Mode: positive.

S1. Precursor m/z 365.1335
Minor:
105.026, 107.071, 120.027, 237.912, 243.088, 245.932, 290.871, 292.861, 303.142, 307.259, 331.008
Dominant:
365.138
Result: Tentative composition C20H22NaO5+. This ion alone may not settle the call. It comes off at 7 s.

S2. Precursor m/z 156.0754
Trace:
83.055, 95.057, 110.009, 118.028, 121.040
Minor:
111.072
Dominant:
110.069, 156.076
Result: Tentative composition C6H10N3O2+. This scan alone may not settle the call. It comes off at 13 s.

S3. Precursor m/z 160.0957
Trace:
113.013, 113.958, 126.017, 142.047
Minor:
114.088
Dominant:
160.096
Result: Tentative composition C7H14NO3+. It comes off at 15 s.

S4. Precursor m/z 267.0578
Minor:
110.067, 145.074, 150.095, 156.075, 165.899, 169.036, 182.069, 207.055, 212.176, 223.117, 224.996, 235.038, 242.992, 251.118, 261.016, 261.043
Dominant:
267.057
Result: Ion formula C9H12N2NaO6+; adduct and structure open. This ion alone may not settle the call. It comes off at 17 s.

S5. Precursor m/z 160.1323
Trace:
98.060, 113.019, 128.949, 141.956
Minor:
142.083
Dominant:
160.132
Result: Tentative composition C8H18NO2+. This scan alone may not settle the call. It comes off at 17 s.

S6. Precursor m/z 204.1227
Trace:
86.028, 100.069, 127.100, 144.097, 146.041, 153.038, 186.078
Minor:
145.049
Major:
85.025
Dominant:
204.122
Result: Ion formula C9H18NO4+; adduct and structure open. This scan alone may not settle the call. It comes off at 18 s.

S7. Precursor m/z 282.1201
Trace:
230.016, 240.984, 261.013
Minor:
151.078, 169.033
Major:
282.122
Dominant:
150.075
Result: Ion formula C11H16N5O4+; adduct and structure open. Class: Purine nucleosides. This scan alone may not settle the call. Confidence 0.94. It comes off at 18 s.
Assigned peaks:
- 150.075 C5H12NO4+

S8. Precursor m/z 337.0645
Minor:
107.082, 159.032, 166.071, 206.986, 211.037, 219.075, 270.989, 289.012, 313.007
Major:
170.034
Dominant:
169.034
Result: Ion formula C10H9N8O6+; adduct and structure open. This scan alone may not settle the call. Confidence 0.94. It comes off at 19 s.
Assigned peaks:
- 169.034 C5H5N4O3+

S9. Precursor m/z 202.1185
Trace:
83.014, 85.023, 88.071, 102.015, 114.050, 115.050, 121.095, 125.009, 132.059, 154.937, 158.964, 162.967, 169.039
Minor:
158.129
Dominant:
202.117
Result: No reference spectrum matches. No confident formula. Losses from the precursor: CO2 to 158.129. Small ions: 121.095 C4H13N2O2+. It comes off at 19 s.

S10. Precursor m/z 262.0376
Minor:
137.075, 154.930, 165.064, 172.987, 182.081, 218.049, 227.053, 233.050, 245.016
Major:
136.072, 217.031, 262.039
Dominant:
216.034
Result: Ion formula C9H12NO6S+; adduct and structure open. This scan alone may not settle the call. It comes off at 22 s.

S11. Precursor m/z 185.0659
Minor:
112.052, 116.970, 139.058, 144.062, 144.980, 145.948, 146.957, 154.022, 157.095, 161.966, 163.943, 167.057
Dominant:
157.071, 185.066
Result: Likely formula C6H8N4O3 ([M+H]+, ion C6H9N4O3+). This scan alone may not settle the call. Confidence 0.92. It comes off at 24 s.
Structure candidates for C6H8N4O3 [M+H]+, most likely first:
- N-(6-amino-3-methyl-2,4-dioxo-1H-pyrimidin-5-yl)formamide, Cn1c(=O)[nH]c(N)c(NC=O)c1=O (0.15)
- 2-hydroxy-1-methyl-2,3,7,9-tetrahydropurine-6,8-dione, CN1C(=O)c2[nH]c(=O)[nH]c2NC1O (0.10)
- Cn1c(=O)[nH]c(NC=O)c(N)c1=O (in silico) (0.04)
- none of these (0.71)
Assigned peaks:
- 185.066 precursor
- 167.057 C6H7N4O2+ (loss of H2O)
- 157.071 C5H9N4O2+ (loss of CO)

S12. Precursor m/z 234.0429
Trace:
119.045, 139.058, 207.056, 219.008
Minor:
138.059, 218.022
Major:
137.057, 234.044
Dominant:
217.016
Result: Ion formula C8H12NO5S+; adduct and structure open. This scan alone may not settle the call. Confidence 0.96. It comes off at 25 s.
Assigned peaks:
- 234.044 precursor
- 217.016 C8H9O5S+ (loss of NH3)

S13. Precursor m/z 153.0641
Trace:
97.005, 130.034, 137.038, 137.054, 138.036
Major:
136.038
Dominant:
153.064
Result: [M+H]+ of C7H8N2O2, probably N1-Methyl-4-pyridone-3-carboxamide, Cn1ccc(=O)c(C(N)=O)c1. This scan alone may not settle the call. Confidence 0.70. It comes off at 25 s.
Structure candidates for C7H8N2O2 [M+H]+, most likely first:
- N1-Methyl-4-pyridone-3-carboxamide, Cn1ccc(=O)c(C(N)=O)c1 (0.70)
- none of these (0.30)
Assigned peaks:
- 153.064 precursor
- 136.038 C7H6NO2+ (loss of NH3)

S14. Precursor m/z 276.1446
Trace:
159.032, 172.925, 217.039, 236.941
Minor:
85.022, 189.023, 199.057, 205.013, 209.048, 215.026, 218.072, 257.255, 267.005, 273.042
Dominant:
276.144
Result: Tentative composition C12H22NO6+. This scan alone may not settle the call. It comes off at 26 s.

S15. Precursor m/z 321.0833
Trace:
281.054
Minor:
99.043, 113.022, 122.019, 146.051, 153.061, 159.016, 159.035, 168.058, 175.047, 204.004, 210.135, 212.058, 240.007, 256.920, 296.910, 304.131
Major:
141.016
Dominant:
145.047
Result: Tentative composition C12H17O10+. Class: Organooxygen compounds. This scan alone may not settle the call. Confidence 0.76. It comes off at 27 s.
Assigned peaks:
- 145.047 C6H9O4+
- 141.016 C6H5O4+
- 113.022 C5H5O3+
- 99.043 C5H7O2+

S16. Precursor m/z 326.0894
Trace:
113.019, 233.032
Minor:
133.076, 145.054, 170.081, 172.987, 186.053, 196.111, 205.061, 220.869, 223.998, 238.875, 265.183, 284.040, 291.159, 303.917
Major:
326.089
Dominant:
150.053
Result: Tentative composition C14H16NO8+. This scan alone may not settle the call. Confidence 0.74. It comes off at 27 s.
Assigned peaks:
- 326.089 precursor
- 284.040 C11H10NO8+ (loss of C3H6)
- 186.053 C11H8NO2+
- 170.081 C8H12NO3+
- 150.053 C8H8NO2+

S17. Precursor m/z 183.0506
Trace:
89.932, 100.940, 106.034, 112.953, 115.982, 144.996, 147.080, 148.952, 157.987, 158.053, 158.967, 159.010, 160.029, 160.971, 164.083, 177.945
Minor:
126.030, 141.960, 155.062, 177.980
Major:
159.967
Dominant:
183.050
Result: Tentative composition C6H7N4O3+. This scan alone may not settle the call. It comes off at 31 s.

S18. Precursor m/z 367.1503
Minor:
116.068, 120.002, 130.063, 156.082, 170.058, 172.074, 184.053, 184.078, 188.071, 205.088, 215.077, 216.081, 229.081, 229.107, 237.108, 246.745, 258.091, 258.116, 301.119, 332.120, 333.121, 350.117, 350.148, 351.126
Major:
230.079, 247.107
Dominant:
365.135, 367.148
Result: Tentative composition C17H23N2O7+. Confidence 0.56. It comes off at 36 s.
Assigned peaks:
- 367.148 precursor
- 301.119 C16H17N2O4+ (loss of CH6O3)
- 247.107 C13H15N2O3+
- 237.108 C8H17N2O6+
- 230.079 C13H12NO3+
- 229.107 C11H17O5+
- 229.081 C9H13N2O5+
- 216.081 C16H10N+
- 188.071 C11H10NO2+
- 172.074 C11H10NO+
- 170.058 C11H8NO+
- 130.063 C9H8N+

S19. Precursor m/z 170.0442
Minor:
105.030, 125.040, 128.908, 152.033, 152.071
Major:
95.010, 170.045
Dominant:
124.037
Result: Ion formula C7H8NO4+; adduct and structure open. This scan alone may not settle the call. It comes off at 47 s.

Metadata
Species: Homo sapiens
Instrument: maXis
Clinical group: healthy
Material: urine
Data set: DrugMetabolism
Tags: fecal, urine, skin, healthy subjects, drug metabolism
